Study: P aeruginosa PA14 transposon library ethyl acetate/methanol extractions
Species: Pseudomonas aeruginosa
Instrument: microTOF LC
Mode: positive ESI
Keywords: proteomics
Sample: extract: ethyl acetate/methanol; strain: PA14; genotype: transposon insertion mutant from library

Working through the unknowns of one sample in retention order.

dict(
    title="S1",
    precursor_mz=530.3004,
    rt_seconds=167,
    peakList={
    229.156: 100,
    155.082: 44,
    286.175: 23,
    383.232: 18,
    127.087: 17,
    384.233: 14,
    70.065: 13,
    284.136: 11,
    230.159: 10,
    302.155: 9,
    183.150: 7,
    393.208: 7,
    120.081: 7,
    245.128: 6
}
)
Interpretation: Tentatively CCC(C)C(NC(=O)C1CCCN1C(=O)CNC(=O)C1CCCN1C(=O)C(N)Cc1ccccc1)C(=O)O or a related isomer (C27H39N5O6, [M+H]+). Confidence 0.52.
Assigned peaks: 70.065 = C4H8N+ | 120.081 = C8H10N+ | 127.087 = C6H11N2O+ | 155.082 = C7H11N2O2+ | 183.150 = C10H19N2O+ | 245.128 = C14H17N2O2+
Candidates for C27H39N5O6 [M+H]+, with the chance of each: CCC(C)C(NC(=O)C1CCCN1C(=O)CNC(=O)C1CCCN1C(=O)C(N)Cc1ccccc1)C(=O)O: 0.36 | CC(C)CC(NC(=O)C1CCCN1C(=O)CNC(=O)C1CCCN1C(=O)C(N)Cc1ccccc1)C(=O)O (in silico): 0.08 | CCC(C)C(NC(=O)C1CCCN1C(=O)C(Cc1ccccc1)NC(=O)C1CCCN1C(=O)CN)C(=O)O: 0.04 | something else: 0.52

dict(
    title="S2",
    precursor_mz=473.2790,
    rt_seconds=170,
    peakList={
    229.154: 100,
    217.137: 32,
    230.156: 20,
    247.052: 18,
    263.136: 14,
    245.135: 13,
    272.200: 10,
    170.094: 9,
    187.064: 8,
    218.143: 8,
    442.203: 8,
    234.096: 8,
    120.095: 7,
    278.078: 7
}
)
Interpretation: C25H37N4O5+; most likely C25H36N4O5 as [M+H]+. No structure assigned. This scan alone may not settle the call. Confidence 0.93.
Assigned peaks: 229.154 = C11H21N2O3+ | 245.135 = C19H17+ | 278.078 = C12H12N3O5+ (C13H25N lost)
Candidates for C25H36N4O5 [M+H]+, with the chance of each: CCC(C)C(NC(=O)C1CCCN1C(=O)C(Cc1ccccc1)NC(=O)C1CCCN1)C(=O)O (in silico): 0.17 | CC(C)CC(NC(=O)C1CCCN1C(=O)C(Cc1ccccc1)NC(=O)C1CCCN1)C(=O)O (in silico): 0.03 | something else: 0.80

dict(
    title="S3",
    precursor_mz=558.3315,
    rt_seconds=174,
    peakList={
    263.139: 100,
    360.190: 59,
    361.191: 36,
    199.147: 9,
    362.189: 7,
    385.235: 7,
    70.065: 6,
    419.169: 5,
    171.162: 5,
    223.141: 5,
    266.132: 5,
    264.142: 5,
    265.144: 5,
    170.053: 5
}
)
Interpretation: Likely CC(C)C(N)C(=O)NC(C(=O)N1CCCC1C(=O)N1CCCC1C(=O)NC(Cc1ccccc1)C(=O)O)C(C)C or a close isomer (C29H43N5O6, [M+H]+). Class: Polypeptides. Confidence 0.72.
Assigned peaks: 70.065 = C4H8N+ | 171.162 = C8H19N4+ | 199.147 = C15H19+ | 223.141 = C7H19N4O4+ | 263.139 = C14H19N2O3+ | 361.191 = C18H25N4O4+ (C11H19NO2 lost)
Candidates for C29H43N5O6 [M+H]+, with the chance of each: CC(C)C(N)C(=O)NC(C(=O)N1CCCC1C(=O)N1CCCC1C(=O)NC(Cc1ccccc1)C(=O)O)C(C)C: 0.72 | something else: 0.28

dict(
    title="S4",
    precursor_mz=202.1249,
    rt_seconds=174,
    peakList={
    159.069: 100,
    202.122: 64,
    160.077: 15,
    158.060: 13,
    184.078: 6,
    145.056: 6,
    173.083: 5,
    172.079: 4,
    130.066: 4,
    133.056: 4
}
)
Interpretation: Tentatively 2-butyl-1H-quinolin-4-one, CCCCc1cc(=O)c2ccccc2[nH]1 (C13H15NO, [M+H]+). Class: Quinolines and derivatives. Confidence 0.66.
Assigned peaks: 158.060 = C10H8NO+ (C3H8 lost) | 160.077 = C10H10NO+ (C3H6 lost) | 202.122 = precursor
Candidates for C13H15NO [M+H]+, with the chance of each: 2-butyl-1H-quinolin-4-one, CCCCc1cc(=O)c2ccccc2[nH]1: 0.66 | 2-(2-methylpropyl)-1H-quinolin-4-one, CC(C)Cc1cc(=O)c2ccccc2[nH]1: 0.06 | 3-butyl-1H-quinolin-4-one, CCCCc1c[nH]c2ccccc2c1=O: 0.03 | something else: 0.25

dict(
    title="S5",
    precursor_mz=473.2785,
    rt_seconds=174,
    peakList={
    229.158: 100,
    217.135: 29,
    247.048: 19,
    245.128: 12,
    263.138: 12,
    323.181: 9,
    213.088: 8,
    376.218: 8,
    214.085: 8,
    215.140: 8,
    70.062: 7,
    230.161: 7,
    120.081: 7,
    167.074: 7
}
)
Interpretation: C25H37N4O5+; most likely C25H36N4O5 as [M+H]+. No structure assigned. Class: Polypeptides. This scan alone may not settle the call. Confidence 0.93.
Assigned peaks: 120.081 = C8H10N+ | 213.088 = C9H13N2O4+ | 215.140 = C10H19N2O3+ | 217.135 = C13H17N2O+ | 229.158 = C16H21O+ | 245.128 = C14H17N2O2+
Candidates for C25H36N4O5 [M+H]+, with the chance of each: CCC(C)C(NC(=O)C1CCCN1C(=O)C(Cc1ccccc1)NC(=O)C1CCCN1)C(=O)O (in silico): 0.17 | CC(C)CC(NC(=O)C1CCCN1C(=O)C(Cc1ccccc1)NC(=O)C1CCCN1)C(=O)O (in silico): 0.03 | something else: 0.80

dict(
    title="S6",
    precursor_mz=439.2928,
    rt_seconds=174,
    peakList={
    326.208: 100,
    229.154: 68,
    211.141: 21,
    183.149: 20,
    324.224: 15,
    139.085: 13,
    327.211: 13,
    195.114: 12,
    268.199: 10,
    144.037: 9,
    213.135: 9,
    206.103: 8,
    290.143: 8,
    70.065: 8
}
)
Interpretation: Ion formula probably C22H39N4O5+. Confidence 0.58.
Assigned peaks: 70.065 = C4H8N+ | 139.085 = C7H11N2O+ | 183.149 = C10H19N2O+ | 195.114 = C10H15N2O2+ | 206.103 = C8H16NO5+ | 211.141 = C6H19N4O4+ | 213.135 = C9H17N4O2+ | 229.154 = C11H21N2O3+
Candidates for C22H38N4O5 [M+H]+, with the chance of each: CC(C)CC(N)C(=O)N1CCCC1C(=O)N1CCCC1C(=O)NC(CC(C)C)C(=O)O: 0.06 | CCC(C)C(N)C(=O)N1CCCC1C(=O)N1CCCC1C(=O)NC(C(=O)O)C(C)CC (in silico): 0.05 | something else: 0.89

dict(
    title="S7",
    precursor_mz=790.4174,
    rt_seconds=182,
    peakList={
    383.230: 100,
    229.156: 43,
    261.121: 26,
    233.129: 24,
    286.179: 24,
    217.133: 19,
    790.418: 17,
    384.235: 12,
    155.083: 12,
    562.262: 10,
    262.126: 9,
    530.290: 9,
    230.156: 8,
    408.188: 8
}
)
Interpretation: Tentatively CCC(C)C(NC(=O)C1CCCN1C(=O)CNC(=O)C1CCCN1C(=O)C(Cc1ccccc1)NC(=O)C1CCCN1C(=O)C(N)Cc1ccc(O)cc1)C(=O)O or a related isomer (C41H55N7O9, [M+H]+). Confidence 0.70.
Assigned peaks: 155.083 = C7H11N2O2+ | 217.133 = C13H17N2O+ | 229.156 = C11H21N2O3+ | 230.156 = C15H20NO+ | 233.129 = C13H17N2O2+ | 790.418 = precursor
Candidates for C41H55N7O9 [M+H]+, with the chance of each: CCC(C)C(NC(=O)C1CCCN1C(=O)CNC(=O)C1CCCN1C(=O)C(Cc1ccccc1)NC(=O)C1CCCN1C(=O)C(N)Cc1ccc(O)cc1)C(=O)O: 0.70 | something else: 0.30

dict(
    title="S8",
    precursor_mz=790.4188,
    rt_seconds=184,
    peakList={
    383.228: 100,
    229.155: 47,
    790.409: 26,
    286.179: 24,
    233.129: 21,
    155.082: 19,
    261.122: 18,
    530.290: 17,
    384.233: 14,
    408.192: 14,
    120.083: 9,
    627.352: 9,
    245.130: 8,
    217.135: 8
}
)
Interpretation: Tentatively CCC(C)C(NC(=O)C1CCCN1C(=O)CNC(=O)C1CCCN1C(=O)C(Cc1ccccc1)NC(=O)C1CCCN1C(=O)C(N)Cc1ccc(O)cc1)C(=O)O or a related isomer (C41H55N7O9, [M+H]+). This scan alone may not settle the call. Confidence 0.61.
Assigned peaks: 120.083 = C8H10N+ | 155.082 = C7H11N2O2+ | 217.135 = C13H17N2O+ | 229.155 = C11H21N2O3+ | 233.129 = C13H17N2O2+ | 790.409 = precursor
Candidates for C41H55N7O9 [M+H]+, with the chance of each: CCC(C)C(NC(=O)C1CCCN1C(=O)CNC(=O)C1CCCN1C(=O)C(Cc1ccccc1)NC(=O)C1CCCN1C(=O)C(N)Cc1ccc(O)cc1)C(=O)O: 0.61 | something else: 0.39

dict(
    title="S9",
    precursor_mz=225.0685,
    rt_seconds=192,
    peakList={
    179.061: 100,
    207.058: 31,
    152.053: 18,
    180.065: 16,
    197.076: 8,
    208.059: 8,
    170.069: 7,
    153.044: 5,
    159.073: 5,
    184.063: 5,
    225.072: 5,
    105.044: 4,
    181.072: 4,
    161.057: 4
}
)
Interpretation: phenazine-1-carboxylic acid, O=C(O)c1cccc2nc3ccccc3nc12; C13H8N2O2, [M+H]+. No standard was run. This scan alone may not settle the call. Confidence 0.91.
Assigned peaks: 105.044 = C6H5N2+ (C7H4O2 lost) | 179.061 = C12H7N2+ (CH2O2 lost)
Candidates for C13H8N2O2 [M+H]+, with the chance of each: phenazine-1-carboxylic acid, O=C(O)c1cccc2nc3ccccc3nc12: 0.91 | something else: 0.09

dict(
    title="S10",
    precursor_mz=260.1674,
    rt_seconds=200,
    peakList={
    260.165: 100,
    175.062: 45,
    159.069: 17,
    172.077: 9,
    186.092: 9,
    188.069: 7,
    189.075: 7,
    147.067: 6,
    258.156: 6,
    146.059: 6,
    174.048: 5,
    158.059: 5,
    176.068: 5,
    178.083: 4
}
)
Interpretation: Likely calcium adduct ion: CaC15H26N+. Confidence 0.70.

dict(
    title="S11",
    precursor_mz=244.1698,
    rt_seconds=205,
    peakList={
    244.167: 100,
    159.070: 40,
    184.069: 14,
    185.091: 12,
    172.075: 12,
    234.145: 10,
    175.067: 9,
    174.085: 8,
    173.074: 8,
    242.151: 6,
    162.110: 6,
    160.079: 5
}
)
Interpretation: Composition C16H22NO+; not identified further.

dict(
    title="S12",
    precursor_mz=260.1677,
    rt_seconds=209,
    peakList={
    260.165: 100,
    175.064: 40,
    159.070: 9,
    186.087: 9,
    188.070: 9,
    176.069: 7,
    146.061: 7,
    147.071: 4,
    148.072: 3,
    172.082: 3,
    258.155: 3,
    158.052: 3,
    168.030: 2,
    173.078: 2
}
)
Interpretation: Likely calcium adduct ion: CaC15H26N+. Confidence 0.70.

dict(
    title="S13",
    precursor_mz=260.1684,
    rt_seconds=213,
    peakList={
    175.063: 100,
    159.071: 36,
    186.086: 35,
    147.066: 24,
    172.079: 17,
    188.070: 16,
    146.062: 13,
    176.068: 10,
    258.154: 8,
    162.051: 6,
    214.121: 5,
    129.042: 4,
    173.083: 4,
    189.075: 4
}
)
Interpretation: Likely calcium adduct ion: CaC15H26N+. Confidence 0.70.

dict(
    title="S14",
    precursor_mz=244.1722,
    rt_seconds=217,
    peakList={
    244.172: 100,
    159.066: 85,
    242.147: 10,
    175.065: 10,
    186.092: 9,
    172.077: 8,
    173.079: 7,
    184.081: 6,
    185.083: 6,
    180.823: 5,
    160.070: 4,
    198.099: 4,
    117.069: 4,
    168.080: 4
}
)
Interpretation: Ion formula probably C16H22NO+. This scan alone may not settle the call. Confidence 0.79.
Assigned peaks: 117.069 = C9H9+ (C7H13NO lost) | 172.077 = C11H10NO+ (C5H12 lost) | 186.092 = C12H12NO+ (C4H10 lost) | 244.172 = precursor
Candidates for C16H21NO [M+H]+, with the chance of each: HHQ, CCCCCCCc1cc(=O)c2ccccc2[nH]1: 0.08 | 2-(5-methylhexyl)-1H-quinolin-4-one, CC(C)CCCCc1cc(=O)c2ccccc2[nH]1: 0.06 | something else: 0.86

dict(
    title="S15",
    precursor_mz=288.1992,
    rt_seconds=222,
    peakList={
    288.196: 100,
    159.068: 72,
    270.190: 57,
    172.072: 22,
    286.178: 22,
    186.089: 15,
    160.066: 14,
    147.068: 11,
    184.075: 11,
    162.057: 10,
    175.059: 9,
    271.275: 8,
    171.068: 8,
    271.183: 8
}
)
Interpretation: Ion formula probably C18H26NO2+. This scan alone may not settle the call.

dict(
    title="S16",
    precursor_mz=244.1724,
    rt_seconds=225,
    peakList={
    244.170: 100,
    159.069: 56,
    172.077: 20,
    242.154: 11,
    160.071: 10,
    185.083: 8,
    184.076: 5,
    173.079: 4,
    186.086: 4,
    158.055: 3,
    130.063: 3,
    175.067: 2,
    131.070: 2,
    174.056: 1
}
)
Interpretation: Ion formula probably C16H22NO+. This scan alone may not settle the call. Confidence 0.72.
Assigned peaks: 172.077 = C11H10NO+ (C5H12 lost) | 244.170 = precursor
Candidates for C16H21NO [M+H]+, with the chance of each: HHQ, CCCCCCCc1cc(=O)c2ccccc2[nH]1: 0.08 | 2-(5-methylhexyl)-1H-quinolin-4-one, CC(C)CCCCc1cc(=O)c2ccccc2[nH]1: 0.03 | something else: 0.89

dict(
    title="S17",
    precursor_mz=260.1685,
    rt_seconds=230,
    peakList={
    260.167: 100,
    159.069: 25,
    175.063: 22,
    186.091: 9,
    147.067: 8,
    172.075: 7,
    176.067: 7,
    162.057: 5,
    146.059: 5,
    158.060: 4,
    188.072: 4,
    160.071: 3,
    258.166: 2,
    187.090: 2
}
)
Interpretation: Likely calcium adduct ion: CaC15H26N+. Confidence 0.70.

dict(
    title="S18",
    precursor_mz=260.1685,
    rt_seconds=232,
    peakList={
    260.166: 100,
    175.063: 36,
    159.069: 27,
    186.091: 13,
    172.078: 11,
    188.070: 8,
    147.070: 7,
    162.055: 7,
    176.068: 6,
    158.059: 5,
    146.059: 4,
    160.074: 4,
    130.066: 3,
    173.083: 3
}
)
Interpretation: Likely calcium adduct ion: CaC15H26N+. Confidence 0.70.

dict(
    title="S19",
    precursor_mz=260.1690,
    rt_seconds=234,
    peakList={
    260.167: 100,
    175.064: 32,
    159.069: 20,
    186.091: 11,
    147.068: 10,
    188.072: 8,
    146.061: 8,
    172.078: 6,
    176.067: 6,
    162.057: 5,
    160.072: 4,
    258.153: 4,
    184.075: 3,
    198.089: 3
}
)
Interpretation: Likely calcium adduct ion: CaC15H26N+. Confidence 0.82.

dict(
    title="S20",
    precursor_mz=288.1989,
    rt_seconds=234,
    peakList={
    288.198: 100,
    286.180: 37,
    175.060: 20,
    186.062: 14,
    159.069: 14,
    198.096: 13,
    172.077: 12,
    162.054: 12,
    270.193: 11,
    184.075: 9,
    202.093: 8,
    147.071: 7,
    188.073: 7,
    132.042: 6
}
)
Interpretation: Ion formula probably C18H26NO2+. This scan alone may not settle the call.

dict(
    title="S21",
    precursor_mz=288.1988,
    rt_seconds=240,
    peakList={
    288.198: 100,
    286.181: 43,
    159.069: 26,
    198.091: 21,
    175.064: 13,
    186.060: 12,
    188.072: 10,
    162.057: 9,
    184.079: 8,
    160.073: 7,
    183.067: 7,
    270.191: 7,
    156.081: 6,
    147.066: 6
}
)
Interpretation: Ion formula probably C18H26NO2+. This scan alone may not settle the call.

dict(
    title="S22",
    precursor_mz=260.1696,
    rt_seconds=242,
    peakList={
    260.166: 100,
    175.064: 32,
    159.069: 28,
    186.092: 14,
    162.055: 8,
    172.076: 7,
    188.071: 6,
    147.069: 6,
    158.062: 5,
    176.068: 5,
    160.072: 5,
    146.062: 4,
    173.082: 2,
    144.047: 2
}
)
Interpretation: Likely calcium adduct ion: CaC15H26N+. Confidence 0.82.

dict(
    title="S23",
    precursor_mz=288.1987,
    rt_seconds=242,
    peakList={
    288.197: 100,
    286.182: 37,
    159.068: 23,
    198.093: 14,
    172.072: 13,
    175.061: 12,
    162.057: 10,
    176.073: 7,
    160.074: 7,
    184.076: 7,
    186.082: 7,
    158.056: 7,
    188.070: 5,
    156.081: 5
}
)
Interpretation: Ion formula probably C18H26NO2+.

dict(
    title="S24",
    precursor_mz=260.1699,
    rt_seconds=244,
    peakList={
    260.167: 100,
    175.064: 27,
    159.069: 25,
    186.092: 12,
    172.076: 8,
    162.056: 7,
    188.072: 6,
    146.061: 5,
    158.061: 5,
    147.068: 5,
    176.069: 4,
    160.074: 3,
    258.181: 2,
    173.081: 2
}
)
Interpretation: Likely calcium adduct ion: CaC15H26N+. Confidence 0.70.

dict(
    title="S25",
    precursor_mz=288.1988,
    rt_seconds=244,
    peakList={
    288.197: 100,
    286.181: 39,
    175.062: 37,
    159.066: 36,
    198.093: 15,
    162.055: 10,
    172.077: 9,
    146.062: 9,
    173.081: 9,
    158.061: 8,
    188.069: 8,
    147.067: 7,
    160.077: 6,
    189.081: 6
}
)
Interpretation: Ion formula probably C18H26NO2+. Confidence 0.71.
Assigned peaks: 158.061 = C10H8NO+ (C8H18O lost) | 160.077 = C10H10NO+ (C8H16O lost) | 162.055 = C9H8NO2+ (C9H18 lost) | 172.077 = C11H10NO+ (C7H16O lost) | 188.069 = C11H10NO2+ (C7H16 lost) | 288.197 = precursor

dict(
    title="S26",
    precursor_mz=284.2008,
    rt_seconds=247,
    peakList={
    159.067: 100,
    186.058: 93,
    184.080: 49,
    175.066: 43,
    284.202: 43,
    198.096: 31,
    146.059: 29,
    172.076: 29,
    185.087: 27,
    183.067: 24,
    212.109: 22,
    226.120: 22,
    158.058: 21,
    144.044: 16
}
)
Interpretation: C19H26NO+; most likely C19H25NO as [M+H]+. No structure assigned.

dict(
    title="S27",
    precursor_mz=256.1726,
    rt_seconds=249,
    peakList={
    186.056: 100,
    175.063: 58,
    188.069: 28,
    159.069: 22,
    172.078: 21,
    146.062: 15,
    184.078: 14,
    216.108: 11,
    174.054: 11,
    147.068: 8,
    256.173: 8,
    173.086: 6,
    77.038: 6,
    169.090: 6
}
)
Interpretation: Likely calcium adduct ion: CaC13H28O2+. Confidence 0.89.

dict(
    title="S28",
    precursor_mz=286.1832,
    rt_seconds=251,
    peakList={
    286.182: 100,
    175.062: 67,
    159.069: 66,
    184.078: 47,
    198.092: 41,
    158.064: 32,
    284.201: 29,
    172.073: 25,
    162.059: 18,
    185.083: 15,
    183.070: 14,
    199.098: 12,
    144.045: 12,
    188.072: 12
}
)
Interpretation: Tentatively 1-hydroxy-2-(non-1-en-1-yl)quinolin-4-one, CCCCCCCC=Cc1cc(=O)c2ccccc2n1O (C18H23NO2, [M+H]+). Class: Quinolines and derivatives. Confidence 0.56.
Assigned peaks: 144.045 = C9H6NO+ (C9H18O lost) | 184.078 = C12H10NO+ (C6H14O lost) | 188.072 = C11H10NO2+ (C7H14 lost) | 198.092 = C13H12NO+ (C5H12O lost) | 286.182 = precursor
Candidates for C18H23NO2 [M+H]+, with the chance of each: 1-hydroxy-2-(non-1-en-1-yl)quinolin-4-one, CCCCCCCC=Cc1cc(=O)c2ccccc2n1O: 0.56 | CCCCCC=CCc1c(C)c(O)c2ccccc2[n+]1[O-]: 0.17 | something else: 0.27

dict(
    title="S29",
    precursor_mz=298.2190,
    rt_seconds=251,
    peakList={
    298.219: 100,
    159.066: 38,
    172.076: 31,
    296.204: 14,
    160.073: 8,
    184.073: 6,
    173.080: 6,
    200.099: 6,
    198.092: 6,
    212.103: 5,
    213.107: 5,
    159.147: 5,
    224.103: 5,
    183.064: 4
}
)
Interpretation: Ion formula probably C20H28NO+. This scan alone may not settle the call. Confidence 0.77.
Assigned peaks: 172.076 = C11H10NO+ (C9H18 lost) | 198.092 = C13H12NO+ (C7H16 lost) | 298.219 = precursor
